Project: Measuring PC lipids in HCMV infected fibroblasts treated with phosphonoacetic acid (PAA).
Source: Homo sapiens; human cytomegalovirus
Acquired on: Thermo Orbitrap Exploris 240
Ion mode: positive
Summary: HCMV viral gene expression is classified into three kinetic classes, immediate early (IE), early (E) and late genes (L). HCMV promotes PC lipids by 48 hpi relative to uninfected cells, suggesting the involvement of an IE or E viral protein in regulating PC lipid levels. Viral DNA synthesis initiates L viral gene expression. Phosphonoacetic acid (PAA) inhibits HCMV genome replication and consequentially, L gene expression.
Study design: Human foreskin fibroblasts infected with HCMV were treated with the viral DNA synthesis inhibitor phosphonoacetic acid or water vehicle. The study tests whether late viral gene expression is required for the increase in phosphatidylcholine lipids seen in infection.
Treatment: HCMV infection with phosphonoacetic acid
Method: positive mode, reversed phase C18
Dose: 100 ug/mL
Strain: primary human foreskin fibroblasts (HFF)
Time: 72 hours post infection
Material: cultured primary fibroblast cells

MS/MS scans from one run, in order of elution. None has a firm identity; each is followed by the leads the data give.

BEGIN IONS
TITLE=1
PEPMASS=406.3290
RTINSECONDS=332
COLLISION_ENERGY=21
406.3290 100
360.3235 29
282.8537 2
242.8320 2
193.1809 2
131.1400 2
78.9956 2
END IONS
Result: Best ion formula, uncertain: C23H45NNaO3+. This scan alone may not settle the call.
Peaks:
  360.3235 C22H43NNaO+
  406.3290 C23H45NNaO3+ (precursor)

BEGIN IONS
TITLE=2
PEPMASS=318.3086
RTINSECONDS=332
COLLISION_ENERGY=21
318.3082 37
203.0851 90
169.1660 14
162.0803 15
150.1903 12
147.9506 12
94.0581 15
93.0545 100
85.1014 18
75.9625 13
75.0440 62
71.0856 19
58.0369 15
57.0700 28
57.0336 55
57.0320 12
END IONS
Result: Probably MG O-16:0, C19H40O3, as [M+H]+. What was isolated is the M+1 isotope of that ion.

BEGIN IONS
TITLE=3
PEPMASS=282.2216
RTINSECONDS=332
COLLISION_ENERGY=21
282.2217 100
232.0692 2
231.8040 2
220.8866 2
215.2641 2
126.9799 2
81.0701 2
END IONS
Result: Best ion formula, uncertain: C20H28N+.

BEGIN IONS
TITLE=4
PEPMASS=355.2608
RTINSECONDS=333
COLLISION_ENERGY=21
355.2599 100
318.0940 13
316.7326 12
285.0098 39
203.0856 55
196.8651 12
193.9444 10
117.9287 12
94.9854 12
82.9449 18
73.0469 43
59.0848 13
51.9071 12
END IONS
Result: Ion formula C19H40KO3+; adduct and structure open. This ion alone may not settle the call.

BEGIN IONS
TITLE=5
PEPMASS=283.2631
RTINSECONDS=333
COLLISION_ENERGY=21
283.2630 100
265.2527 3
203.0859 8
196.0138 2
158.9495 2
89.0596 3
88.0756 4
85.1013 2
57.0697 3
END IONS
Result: Ion formula C18H35O2+; adduct and structure open. This scan alone may not settle the call.

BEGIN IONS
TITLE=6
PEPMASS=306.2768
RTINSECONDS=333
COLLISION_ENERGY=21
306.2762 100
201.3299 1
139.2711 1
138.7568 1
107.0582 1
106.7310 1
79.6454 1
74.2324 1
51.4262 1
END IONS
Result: Ion formula C18H37NNaO+; adduct and structure open. This ion alone may not settle the call.

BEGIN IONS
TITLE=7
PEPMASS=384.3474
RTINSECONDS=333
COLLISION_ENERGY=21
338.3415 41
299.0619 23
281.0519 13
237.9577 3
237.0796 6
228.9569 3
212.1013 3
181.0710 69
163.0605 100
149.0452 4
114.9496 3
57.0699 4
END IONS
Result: Neutral losses: CH2O2 to 338.3415.

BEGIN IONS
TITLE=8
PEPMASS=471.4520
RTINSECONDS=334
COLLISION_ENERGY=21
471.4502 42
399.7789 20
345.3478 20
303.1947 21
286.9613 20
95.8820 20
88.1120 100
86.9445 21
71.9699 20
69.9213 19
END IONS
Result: Ranked ion formulas (unconfirmed): C28H59N2O3+, score 0.14.

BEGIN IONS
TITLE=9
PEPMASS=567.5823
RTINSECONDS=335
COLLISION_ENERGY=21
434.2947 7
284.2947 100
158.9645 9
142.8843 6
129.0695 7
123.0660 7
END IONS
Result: Best ion formula, uncertain: C36H75N2O2+.
Peaks:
  284.2947 C18H38NO+

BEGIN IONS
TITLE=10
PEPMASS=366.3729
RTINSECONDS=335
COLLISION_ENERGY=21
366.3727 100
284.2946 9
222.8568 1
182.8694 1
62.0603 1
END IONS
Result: Best ion formula, uncertain: C24H48NO+.
Peaks:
  62.0603 C2H8NO+
  284.2946 C18H38NO+
  366.3727 C24H48NO+ (precursor)

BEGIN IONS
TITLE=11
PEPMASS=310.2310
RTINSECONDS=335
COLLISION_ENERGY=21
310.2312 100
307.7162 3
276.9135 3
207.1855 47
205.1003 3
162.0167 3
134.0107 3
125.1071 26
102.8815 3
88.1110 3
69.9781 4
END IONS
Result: Best ion formula, uncertain: C17H32N3S+. This scan alone may not settle the call.
Peaks:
  125.1071 C7H13N2+
  207.1855 C13H23N2+
  310.2312 C17H32N3S+ (precursor)

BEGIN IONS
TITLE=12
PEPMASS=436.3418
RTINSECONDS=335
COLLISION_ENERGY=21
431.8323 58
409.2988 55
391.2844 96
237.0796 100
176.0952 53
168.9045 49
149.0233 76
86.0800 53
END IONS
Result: Best ion formula, uncertain: C26H46NO4+. The spectrum may be mixed.

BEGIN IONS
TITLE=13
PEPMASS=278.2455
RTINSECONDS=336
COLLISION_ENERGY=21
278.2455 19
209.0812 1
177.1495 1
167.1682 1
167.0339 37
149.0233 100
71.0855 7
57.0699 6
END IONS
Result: No confident match or formula.

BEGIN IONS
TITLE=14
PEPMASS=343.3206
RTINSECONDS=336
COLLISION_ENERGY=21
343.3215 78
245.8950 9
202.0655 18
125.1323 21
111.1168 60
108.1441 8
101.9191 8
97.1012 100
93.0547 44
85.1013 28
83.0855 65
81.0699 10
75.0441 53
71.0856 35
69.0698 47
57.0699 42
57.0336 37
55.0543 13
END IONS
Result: Probably MG O-18:1, C21H42O3, as [M+H]+.
Peaks:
  55.0543 C4H7+
  57.0336 C3H5O+
  57.0699 C4H9+
  69.0698 C5H9+
  71.0856 C5H11+
  75.0441 C3H7O2+
  81.0699 C6H9+
  83.0855 C6H11+
  85.1013 C6H13+
  93.0547 C3H9O3+
  97.1012 C7H13+
  111.1168 C8H15+
  125.1323 C9H17+
  343.3215 C21H43O3+ (precursor)

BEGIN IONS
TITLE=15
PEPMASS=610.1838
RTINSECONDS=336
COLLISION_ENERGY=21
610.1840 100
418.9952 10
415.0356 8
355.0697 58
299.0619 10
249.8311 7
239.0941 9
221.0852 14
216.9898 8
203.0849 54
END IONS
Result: Reads as siloxane background ion.

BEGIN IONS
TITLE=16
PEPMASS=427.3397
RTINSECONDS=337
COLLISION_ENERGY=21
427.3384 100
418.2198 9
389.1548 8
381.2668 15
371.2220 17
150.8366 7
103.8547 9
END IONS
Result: Best ion formula, uncertain: C23H48NaO5+. This ion alone may not settle the call.

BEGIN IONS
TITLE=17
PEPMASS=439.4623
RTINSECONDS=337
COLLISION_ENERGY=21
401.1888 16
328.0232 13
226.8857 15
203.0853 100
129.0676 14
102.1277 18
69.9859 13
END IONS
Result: Ranked ion formulas (unconfirmed): C28H59N2O+, score 0.27.

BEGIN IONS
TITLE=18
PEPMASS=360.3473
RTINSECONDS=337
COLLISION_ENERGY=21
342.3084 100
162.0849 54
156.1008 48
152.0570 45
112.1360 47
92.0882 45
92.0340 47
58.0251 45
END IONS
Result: Ion formula C21H46NO3+; adduct and structure open. This ion alone may not settle the call.

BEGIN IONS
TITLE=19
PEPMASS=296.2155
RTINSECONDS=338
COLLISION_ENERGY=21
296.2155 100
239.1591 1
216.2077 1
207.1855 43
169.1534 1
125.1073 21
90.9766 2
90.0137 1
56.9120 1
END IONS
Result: Best ion formula, uncertain: C16H30N3S+.
Peaks:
  125.1073 C7H13N2+
  207.1855 C13H23N2+
  296.2155 C16H30N3S+ (precursor)
